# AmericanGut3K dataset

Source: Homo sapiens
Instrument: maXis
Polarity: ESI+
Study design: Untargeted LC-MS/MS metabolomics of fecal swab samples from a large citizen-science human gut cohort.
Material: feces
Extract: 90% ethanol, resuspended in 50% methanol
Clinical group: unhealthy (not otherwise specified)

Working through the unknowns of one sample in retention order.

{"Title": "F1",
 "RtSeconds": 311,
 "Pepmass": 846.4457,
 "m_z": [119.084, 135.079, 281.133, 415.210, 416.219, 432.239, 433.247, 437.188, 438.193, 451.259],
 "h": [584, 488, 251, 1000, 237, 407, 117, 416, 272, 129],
 "assignment": ["", "", "C22H17+", "C24H31O6+", "", "C24H34NO6+", "C24H35NO6+•", "C33H25O+", "C25H28NO6+", ""]}
Assignment: Best ion formula, uncertain: C48H64NO12+. Another ion of the same compound would help confirm this. (p = 0.70)

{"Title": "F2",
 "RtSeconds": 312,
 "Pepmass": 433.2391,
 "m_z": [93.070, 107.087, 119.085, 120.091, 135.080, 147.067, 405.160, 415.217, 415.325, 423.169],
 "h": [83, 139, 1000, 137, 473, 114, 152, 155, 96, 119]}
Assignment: Low-mass fragments fit 119.085 C9H11+, 93.070 C7H9+.

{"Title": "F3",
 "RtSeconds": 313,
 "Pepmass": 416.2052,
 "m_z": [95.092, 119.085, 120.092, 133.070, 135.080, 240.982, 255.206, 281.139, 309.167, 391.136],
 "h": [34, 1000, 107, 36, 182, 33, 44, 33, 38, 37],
 "assignment": ["", "C9H11+", "", "", "C9H11O+", "", "", "", "", ""]}
Assignment: Best ion formula, uncertain: C23H30NO6+. (p = 0.73)

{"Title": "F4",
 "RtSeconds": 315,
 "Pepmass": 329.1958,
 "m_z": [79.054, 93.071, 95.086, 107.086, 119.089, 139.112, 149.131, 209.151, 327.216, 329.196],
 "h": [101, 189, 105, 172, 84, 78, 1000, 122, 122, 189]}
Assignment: The ion is C17H29O6+. A better scan would help confirm this. Much of the strong signal is not assigned to this ion.

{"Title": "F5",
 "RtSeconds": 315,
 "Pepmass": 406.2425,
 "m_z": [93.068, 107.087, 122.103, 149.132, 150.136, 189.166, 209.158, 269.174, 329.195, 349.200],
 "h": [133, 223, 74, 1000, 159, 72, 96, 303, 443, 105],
 "assignment": ["", "", "", "C11H17+", "", "", "", "C15H25O4+", "C17H29O6+ (loss of C2H7NO2)", ""]}
Assignment: Best ion formula, uncertain: C19H36NO8+. A better scan would help confirm this. (p = 0.82)

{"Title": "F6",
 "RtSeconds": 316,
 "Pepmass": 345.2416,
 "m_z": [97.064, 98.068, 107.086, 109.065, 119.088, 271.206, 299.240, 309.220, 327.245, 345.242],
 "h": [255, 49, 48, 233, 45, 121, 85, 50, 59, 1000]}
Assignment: Losses from the precursor: 2 H2O to 309.220. Low-mass fragments fit 109.065 C7H9O+, 107.086 C8H11+.

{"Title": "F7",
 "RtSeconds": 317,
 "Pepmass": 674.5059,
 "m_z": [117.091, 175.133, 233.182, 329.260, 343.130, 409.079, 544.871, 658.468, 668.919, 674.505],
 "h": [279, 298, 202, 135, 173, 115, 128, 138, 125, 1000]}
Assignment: The ion is C33H72NO12+. A better scan would help confirm this.

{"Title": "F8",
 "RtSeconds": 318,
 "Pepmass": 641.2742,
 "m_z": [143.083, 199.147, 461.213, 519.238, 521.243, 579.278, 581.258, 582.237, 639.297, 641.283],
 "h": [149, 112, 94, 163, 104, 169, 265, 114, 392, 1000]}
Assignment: Unknown.

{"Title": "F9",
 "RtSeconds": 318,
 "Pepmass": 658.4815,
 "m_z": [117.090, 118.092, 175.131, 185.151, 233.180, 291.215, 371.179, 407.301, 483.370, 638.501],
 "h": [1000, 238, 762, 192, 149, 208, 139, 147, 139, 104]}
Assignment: Formula candidates: C35H68N3O6S+ (67% of fragment height).

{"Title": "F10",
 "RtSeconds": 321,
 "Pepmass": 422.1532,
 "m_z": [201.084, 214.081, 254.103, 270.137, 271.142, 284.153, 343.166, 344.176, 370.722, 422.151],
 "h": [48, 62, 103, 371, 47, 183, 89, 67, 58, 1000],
 "assignment": ["C9H14FN2S+", "", "C15H14N2O2+•", "", "", "", "C19H23N2O4+ (loss of CH2FNS)", "C19H23FN3O2+ (loss of CH2O2S)", "", "precursor"]}
Assignment: Best ion formula, uncertain: C20H25FN3O4S+. (p = 0.58).
Possible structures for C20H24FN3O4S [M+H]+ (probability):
0.14 CC(C)c1nc(N(C)S(C)(=O)=O)nc(-c2ccc(F)cc2)c1C=CC1OCCO1
0.04 CCOC(=O)C=Cc1c(-c2ccc(F)cc2)nc(N(C)S(C)(=O)=O)nc1C(C)C
0.82 none of these

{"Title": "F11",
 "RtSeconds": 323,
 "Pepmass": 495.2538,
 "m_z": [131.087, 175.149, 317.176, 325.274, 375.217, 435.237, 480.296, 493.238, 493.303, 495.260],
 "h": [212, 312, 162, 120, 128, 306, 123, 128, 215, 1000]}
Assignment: No annotation.

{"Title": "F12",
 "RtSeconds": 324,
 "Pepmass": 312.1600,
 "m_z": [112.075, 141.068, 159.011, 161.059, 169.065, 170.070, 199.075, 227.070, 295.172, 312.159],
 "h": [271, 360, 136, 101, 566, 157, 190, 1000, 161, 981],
 "assignment": ["C6H10NO+", "", "", "C10H9O2+", "C12H9O+", "", "C13H11O2+", "C14H11O3+ (loss of C5H11N)", "", "precursor"]}
Assignment: Tentatively Piperettine, O=C(C=CC=CC=Cc1ccc2c(c1)OCO2)N1CCCCC1 (C19H21NO3, [M+H]+). Class: Benzodioxoles. A better scan would help confirm this. (p = 0.61).
Possible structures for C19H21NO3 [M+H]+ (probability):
0.61 Piperettine, O=C(C=CC=CC=Cc1ccc2c(c1)OCO2)N1CCCCC1
0.39 none of these

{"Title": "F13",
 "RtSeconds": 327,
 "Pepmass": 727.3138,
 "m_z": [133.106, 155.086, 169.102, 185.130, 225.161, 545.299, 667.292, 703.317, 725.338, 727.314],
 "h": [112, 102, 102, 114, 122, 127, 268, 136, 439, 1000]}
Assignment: Best ion formula, uncertain: C33H52NaO16+. Another ion of the same compound would help confirm this.

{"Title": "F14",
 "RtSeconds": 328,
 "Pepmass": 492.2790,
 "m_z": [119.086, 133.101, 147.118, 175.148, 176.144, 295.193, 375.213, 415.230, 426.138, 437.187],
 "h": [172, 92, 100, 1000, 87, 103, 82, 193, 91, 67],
 "assignment": ["C9H11+", "C10H13+", "", "C13H19+", "", "C20H25NO+•", "", "C21H35O8+ (loss of C2H7NO2)", "", ""]}
Assignment: C23H42NO10+; most likely C23H38O10 as [M+NH4]+. No structure assigned. A better scan would help confirm this. (p = 0.87)

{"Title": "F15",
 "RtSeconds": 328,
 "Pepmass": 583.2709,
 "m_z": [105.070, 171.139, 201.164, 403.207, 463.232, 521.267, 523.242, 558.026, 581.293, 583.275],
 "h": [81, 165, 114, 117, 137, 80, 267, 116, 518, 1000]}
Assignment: Best ion formula, uncertain: C27H44NaO12+. A better scan would help confirm this.

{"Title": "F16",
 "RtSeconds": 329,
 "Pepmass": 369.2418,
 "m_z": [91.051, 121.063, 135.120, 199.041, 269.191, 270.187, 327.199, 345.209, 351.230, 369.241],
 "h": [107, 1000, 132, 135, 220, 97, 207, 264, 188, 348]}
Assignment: The ion is C24H33O3+. A better scan would help confirm this. Much of the strong signal is not assigned to this ion.

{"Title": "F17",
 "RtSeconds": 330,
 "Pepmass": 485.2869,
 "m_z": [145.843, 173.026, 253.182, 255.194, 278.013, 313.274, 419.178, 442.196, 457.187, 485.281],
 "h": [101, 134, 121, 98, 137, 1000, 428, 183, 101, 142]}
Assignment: A weak lead: LPG 16:0, C22H45O9P, [M+H]+.

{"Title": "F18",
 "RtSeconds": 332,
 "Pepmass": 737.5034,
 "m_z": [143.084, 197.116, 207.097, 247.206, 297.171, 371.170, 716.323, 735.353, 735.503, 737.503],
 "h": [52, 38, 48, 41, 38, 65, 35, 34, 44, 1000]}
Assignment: Best ion formula, uncertain: C36H74NaO13+. Another ion of the same compound would help confirm this.

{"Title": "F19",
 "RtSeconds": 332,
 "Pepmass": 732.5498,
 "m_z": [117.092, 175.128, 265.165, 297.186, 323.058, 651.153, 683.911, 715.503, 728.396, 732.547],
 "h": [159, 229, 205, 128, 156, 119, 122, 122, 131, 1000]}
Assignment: Best ion formula, uncertain: C36H78NO13+. A better scan would help confirm this.

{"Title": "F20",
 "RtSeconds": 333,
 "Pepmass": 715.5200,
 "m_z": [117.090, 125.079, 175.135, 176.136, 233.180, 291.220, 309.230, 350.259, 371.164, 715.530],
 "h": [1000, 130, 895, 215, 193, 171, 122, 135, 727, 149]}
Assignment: The ion is C36H75O13+. A better scan would help confirm this.

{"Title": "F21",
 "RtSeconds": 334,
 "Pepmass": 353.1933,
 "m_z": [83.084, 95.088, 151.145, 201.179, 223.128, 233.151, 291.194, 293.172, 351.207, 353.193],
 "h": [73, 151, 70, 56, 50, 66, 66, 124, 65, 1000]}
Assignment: Best ion formula, uncertain: C17H30NaO6+.

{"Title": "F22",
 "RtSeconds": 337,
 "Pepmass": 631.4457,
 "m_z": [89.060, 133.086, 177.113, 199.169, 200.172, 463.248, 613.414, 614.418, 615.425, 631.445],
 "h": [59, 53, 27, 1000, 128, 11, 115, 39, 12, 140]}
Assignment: Low-mass fragments fit 89.060 C4H9O2+. Formula candidates: C40H59N2O4+ (83% of fragment height).

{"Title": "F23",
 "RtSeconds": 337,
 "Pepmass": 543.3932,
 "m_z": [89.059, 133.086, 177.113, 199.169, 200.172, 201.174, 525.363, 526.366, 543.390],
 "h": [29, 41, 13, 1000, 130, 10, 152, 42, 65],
 "assignment": ["", "", "", "C12H23O2+", "", "", "", "", "precursor"]}
Assignment: Best ion formula, uncertain: C36H51N2O2+. Another ion of the same compound would help confirm this. (p = 0.52)

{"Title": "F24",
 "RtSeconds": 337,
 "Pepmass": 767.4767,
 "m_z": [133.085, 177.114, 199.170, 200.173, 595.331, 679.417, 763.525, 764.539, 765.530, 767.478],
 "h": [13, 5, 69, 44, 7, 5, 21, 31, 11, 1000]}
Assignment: Tentatively CCCCCCCCCC(=O)OCCOCCOCCOCCOCCOCCOCCOCCOCCOCCOCCOCCOCCO (C36H72O15, [M+Na]+).

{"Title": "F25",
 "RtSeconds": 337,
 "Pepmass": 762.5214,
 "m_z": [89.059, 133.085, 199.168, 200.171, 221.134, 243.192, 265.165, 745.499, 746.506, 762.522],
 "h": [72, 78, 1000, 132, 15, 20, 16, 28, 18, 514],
 "assignment": ["C4H9O2+ from *CCOCCO", "C6H13O3+ from *CCOCCOCCO", "C12H23O2+ from *CCOC(=O)CCCCCCCCC", "", "", "", "", "", "", "precursor"]}
Assignment: Likely CCCCCCCCCC(=O)OCCOCCOCCOCCOCCOCCOCCOCCOCCOCCOCCOCCOCCO (C36H72O15, [M+NH4]+). (p = 0.73).
Possible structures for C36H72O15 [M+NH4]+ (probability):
0.73 CCCCCCCCCC(=O)OCCOCCOCCOCCOCCOCCOCCOCCOCCOCCOCCOCCOCCO
0.27 none of these

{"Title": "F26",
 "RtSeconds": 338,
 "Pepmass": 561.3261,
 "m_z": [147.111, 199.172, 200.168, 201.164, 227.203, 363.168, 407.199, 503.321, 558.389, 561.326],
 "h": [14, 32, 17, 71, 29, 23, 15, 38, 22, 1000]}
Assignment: The ion is C26H50NaO11+. A better scan would help confirm this.

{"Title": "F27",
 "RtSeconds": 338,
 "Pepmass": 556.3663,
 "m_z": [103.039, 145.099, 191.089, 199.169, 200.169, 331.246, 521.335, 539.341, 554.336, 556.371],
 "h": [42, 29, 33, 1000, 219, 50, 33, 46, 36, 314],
 "assignment": ["C4H7O3+", "", "", "C12H23O2+", "", "C18H35O5+", "", "C26H51O11+ (loss of NH3)", "", "precursor"]}
Assignment: Best ion formula, uncertain: C26H54NO11+. A better scan would help confirm this. (p = 0.75)

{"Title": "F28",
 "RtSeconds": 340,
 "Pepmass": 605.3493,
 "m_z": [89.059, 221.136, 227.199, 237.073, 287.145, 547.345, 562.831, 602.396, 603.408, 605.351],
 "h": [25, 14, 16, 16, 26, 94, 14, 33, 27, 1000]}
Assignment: The ion is C28H54NaO12+. A better scan would help confirm this.

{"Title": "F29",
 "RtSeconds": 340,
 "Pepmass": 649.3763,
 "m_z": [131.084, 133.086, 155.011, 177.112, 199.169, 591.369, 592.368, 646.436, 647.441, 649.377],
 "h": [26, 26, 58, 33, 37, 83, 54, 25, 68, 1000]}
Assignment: Best ion formula, uncertain: C30H58NaO13+. A better scan would help confirm this.

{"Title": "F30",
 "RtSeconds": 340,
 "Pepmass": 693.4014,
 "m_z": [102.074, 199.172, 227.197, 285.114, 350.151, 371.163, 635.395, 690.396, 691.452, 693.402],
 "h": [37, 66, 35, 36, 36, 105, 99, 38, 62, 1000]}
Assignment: Best ion formula, uncertain: C32H62NaO14+. Another ion of the same compound would help confirm this.

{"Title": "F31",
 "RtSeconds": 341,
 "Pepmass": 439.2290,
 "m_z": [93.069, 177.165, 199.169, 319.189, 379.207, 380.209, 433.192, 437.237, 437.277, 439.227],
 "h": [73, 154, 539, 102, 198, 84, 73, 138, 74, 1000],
 "assignment": ["C7H9+", "", "C12H23O2+", "", "C19H32NaO6+ (loss of C2H4O2)", "", "", "", "", "precursor"]}
Assignment: Best ion formula, uncertain: C21H36NaO8+. A better scan would help confirm this. (p = 0.88)

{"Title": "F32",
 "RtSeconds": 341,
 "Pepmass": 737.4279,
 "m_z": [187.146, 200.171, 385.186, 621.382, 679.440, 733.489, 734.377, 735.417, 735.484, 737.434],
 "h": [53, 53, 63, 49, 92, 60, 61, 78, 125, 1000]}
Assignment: Not annotated.

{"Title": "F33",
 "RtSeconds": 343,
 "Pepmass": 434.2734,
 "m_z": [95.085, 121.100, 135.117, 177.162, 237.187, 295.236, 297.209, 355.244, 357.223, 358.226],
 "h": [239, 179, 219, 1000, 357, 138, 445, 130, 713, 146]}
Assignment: The ion is C21H40NO8+. A better scan would help confirm this.

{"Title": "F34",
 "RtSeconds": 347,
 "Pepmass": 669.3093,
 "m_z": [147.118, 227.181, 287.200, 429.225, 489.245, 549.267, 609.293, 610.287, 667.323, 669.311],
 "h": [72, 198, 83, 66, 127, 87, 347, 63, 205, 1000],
 "assignment": ["", "", "C19H27O2+", "C23H34NaO6+", "C25H38NaO8+", "", "C31H45O12+ (loss of H5NaO2)", "", "", "precursor"]}
Assignment: Best ion formula, uncertain: C31H50NaO14+. (p = 0.62)
